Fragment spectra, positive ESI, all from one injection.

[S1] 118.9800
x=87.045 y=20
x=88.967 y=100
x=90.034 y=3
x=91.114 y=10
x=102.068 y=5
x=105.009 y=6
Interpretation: Likely inorganic or metal-containing ion. This scan alone may not settle the call. (p = 0.78). RT = 847 s

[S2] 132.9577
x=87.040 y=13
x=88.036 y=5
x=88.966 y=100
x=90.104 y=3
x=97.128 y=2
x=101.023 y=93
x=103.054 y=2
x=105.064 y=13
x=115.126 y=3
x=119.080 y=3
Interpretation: Likely inorganic or metal-containing ion. This scan alone may not settle the call. (p = 0.70). RT = 847 s

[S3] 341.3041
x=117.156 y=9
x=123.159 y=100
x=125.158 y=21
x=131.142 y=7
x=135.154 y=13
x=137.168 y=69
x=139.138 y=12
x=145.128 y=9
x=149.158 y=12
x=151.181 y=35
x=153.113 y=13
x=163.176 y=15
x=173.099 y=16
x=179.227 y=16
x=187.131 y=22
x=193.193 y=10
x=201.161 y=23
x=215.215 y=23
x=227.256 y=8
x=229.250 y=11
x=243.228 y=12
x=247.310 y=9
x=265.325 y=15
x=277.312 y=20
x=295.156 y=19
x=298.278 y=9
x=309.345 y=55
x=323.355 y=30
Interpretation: Best ion formula, uncertain: C21H41O3+. This scan alone may not settle the call. Much of the strong signal is not assigned to this ion. RT = 847 s

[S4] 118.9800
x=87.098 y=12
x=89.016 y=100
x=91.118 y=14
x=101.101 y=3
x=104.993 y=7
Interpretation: Likely inorganic or metal-containing ion. This scan alone may not settle the call. (p = 0.78). RT = 848 s

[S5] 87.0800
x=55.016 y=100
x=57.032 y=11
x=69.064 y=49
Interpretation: Best ion formula, uncertain: C5H11O+. This scan alone may not settle the call. Much of the strong signal is not assigned to this ion. RT = 848 s

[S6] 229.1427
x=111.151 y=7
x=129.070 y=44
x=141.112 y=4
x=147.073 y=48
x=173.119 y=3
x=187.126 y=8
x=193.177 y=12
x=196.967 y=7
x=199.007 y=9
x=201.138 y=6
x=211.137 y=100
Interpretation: Best ion formula, uncertain: C12H21O4+. This scan alone may not settle the call. Much of the strong signal is not assigned to this ion. RT = 848 s

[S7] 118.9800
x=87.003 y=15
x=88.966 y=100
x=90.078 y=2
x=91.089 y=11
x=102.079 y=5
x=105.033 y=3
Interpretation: Likely inorganic or metal-containing ion. This scan alone may not settle the call. (p = 0.78). RT = 849 s

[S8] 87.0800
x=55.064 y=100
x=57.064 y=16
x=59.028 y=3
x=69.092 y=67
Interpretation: Composition C5H11O+; not identified further. This scan alone may not settle the call. Much of the strong signal is not assigned to this ion. RT = 849 s

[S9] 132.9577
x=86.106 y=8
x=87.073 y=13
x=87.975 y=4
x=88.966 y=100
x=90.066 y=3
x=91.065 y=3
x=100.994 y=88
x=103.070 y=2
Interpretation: Likely inorganic or metal-containing ion. This scan alone may not settle the call. (p = 0.76). RT = 849 s

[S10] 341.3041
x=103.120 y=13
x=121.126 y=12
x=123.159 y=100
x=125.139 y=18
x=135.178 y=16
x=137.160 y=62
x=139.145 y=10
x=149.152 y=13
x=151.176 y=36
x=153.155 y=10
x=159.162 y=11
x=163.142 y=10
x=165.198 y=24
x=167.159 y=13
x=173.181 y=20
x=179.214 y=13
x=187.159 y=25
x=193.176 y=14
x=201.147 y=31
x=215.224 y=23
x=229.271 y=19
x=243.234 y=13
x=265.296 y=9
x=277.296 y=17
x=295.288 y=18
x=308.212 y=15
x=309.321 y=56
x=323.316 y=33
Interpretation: Best ion formula, uncertain: C21H41O3+. This scan alone may not settle the call. Much of the strong signal is not assigned to this ion. RT = 849 s

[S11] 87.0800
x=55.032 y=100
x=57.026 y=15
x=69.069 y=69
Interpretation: Best ion formula, uncertain: C5H11O+. This scan alone may not settle the call. Much of the strong signal is not assigned to this ion. RT = 850 s

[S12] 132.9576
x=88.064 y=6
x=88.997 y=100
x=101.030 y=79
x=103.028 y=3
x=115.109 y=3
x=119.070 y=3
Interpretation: Likely inorganic or metal-containing ion. This scan alone may not settle the call. (p = 0.72). RT = 850 s

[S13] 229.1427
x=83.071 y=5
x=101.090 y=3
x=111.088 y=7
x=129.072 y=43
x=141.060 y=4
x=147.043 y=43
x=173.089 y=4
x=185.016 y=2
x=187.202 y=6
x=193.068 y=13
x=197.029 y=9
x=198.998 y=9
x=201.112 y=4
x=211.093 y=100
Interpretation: Composition C12H21O4+; not identified further. This scan alone may not settle the call. Much of the strong signal is not assigned to this ion. RT = 850 s

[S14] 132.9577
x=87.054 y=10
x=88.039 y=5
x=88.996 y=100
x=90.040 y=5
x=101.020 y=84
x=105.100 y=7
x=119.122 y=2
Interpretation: Likely inorganic or metal-containing ion. This scan alone may not settle the call. (p = 0.72). RT = 851 s

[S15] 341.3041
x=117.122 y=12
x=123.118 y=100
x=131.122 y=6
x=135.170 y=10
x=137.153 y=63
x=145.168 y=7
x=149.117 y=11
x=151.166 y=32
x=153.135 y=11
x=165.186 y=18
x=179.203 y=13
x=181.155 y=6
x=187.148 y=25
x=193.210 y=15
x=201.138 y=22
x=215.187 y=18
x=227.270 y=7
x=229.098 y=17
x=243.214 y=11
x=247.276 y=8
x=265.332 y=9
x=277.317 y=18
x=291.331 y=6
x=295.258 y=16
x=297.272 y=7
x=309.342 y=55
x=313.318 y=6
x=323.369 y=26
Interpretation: Best ion formula, uncertain: C21H41O3+. This scan alone may not settle the call. Much of the strong signal is not assigned to this ion. RT = 851 s

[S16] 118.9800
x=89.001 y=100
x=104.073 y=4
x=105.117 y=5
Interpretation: Likely inorganic or metal-containing ion. This scan alone may not settle the call. (p = 0.78). RT = 852 s

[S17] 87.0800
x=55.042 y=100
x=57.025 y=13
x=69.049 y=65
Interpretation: Composition C5H11O+; not identified further. This scan alone may not settle the call. Much of the strong signal is not assigned to this ion. RT = 852 s

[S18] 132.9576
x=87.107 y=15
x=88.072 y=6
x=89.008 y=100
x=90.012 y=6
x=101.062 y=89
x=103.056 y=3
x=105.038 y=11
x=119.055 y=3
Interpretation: Likely inorganic or metal-containing ion. This scan alone may not settle the call. (p = 0.68). RT = 852 s

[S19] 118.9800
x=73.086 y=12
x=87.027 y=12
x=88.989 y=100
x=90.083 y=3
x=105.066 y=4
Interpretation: Likely inorganic or metal-containing ion. This scan alone may not settle the call. (p = 0.78). RT = 853 s

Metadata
Sample origin: Homo sapiens
Mass spectrometer: LTQ Orbitrap Velos (Thermo Scientific)
Preparation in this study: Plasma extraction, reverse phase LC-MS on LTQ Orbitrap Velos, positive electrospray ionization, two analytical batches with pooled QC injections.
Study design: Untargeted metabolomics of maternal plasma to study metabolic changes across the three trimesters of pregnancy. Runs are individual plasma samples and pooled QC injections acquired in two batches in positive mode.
Material: maternal plasma
Project: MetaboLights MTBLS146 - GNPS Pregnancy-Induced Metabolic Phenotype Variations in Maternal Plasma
Tags: Homo sapiens
